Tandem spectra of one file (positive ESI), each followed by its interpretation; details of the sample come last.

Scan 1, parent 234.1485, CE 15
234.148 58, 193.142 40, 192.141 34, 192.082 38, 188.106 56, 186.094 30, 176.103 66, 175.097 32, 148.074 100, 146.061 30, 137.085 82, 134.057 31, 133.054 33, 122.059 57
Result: Best ion formula, uncertain: C14H20NO2+. Much of the strong signal is not assigned to this ion. Eluted at 8.5 min.

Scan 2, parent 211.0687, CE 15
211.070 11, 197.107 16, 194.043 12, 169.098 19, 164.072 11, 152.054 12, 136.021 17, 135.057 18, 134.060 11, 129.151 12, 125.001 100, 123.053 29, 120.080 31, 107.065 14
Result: Losses from the precursor: NH3 to 194.043. Eluted at 8.6 min.

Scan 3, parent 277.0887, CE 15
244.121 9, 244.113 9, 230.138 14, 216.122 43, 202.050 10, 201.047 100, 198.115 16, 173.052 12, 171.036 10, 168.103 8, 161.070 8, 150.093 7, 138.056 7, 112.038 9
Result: No annotation. Eluted at 8.8 min.

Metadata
Instrument: Waters SYNAPT G2-S
